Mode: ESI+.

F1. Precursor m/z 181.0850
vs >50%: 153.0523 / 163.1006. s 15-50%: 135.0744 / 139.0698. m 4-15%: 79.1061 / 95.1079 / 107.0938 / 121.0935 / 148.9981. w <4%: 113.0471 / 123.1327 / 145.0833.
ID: Ion formula probably C10H13O3+. A better scan would help confirm this. Much of the strong signal is not assigned to this ion. tR 675 s.

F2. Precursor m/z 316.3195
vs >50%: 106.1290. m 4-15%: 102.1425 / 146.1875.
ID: Ion formula probably C19H42NO2+. A better scan would help confirm this. Much of the strong signal is not assigned to this ion. tR 675 s.

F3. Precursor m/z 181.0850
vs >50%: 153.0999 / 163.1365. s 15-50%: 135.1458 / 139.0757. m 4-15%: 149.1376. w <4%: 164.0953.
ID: Ion formula probably C10H13O3+. A better scan would help confirm this. Much of the strong signal is not assigned to this ion. tR 676 s.

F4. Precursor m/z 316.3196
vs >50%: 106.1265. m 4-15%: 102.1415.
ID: Ion formula probably C19H42NO2+. A better scan would help confirm this. Much of the strong signal is not assigned to this ion. tR 676 s.

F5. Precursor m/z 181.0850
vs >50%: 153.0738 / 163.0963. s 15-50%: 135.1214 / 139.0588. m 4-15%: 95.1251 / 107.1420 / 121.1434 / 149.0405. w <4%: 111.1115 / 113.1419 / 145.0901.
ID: Ion formula probably C10H13O3+. A better scan would help confirm this. Much of the strong signal is not assigned to this ion. tR 677 s.

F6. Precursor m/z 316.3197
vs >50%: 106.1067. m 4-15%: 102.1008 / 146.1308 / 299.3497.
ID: Ion formula probably C19H42NO2+. A better scan would help confirm this. Much of the strong signal is not assigned to this ion. tR 677 s.

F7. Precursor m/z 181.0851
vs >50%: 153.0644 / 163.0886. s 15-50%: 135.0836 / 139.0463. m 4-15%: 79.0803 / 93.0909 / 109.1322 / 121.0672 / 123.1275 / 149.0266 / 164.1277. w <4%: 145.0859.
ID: Ion formula probably C10H13O3+. A better scan would help confirm this. Much of the strong signal is not assigned to this ion. tR 677 s.

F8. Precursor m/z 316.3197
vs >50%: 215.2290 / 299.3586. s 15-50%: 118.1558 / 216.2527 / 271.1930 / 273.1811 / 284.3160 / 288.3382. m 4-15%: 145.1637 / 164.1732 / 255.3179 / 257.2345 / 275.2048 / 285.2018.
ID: Ion formula probably C19H42NO2+. A better scan would help confirm this. Much of the strong signal is not assigned to this ion. tR 678 s.

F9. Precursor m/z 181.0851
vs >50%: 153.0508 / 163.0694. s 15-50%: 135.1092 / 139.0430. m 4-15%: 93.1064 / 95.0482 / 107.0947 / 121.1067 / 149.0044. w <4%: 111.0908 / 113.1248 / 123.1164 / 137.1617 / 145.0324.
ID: Ion formula probably C10H13O3+. A better scan would help confirm this. Much of the strong signal is not assigned to this ion. tR 678 s.

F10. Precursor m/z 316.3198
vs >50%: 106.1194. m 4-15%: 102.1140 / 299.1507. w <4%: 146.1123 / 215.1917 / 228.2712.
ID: Ion formula probably C19H42NO2+. A better scan would help confirm this. Much of the strong signal is not assigned to this ion. tR 679 s.

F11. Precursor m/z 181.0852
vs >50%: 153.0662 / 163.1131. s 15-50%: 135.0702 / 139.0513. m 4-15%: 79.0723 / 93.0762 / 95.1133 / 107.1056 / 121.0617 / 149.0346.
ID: Ion formula probably C10H13O3+. A better scan would help confirm this. Much of the strong signal is not assigned to this ion. tR 679 s.

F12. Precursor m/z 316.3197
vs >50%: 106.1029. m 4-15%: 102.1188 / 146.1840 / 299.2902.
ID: Ion formula probably C19H42NO2+. A better scan would help confirm this. Much of the strong signal is not assigned to this ion. tR 680 s.

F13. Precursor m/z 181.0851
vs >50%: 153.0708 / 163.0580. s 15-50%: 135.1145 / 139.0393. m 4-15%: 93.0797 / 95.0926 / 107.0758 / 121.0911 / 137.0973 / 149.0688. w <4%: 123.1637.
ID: Ion formula probably C10H13O3+. A better scan would help confirm this. Much of the strong signal is not assigned to this ion. tR 680 s.

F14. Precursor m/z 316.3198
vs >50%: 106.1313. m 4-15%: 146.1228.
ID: Ion formula probably C19H42NO2+. A better scan would help confirm this. Much of the strong signal is not assigned to this ion. tR 681 s.

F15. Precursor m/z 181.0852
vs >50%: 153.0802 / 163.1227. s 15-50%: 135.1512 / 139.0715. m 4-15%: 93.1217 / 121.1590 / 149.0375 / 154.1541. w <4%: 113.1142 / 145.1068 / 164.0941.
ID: Ion formula probably C10H13O3+. A better scan would help confirm this. Much of the strong signal is not assigned to this ion. tR 681 s.

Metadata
Organism: Homo sapiens
Acquired on: LTQ Orbitrap Velos (Thermo Scientific)
Material: maternal plasma
Project: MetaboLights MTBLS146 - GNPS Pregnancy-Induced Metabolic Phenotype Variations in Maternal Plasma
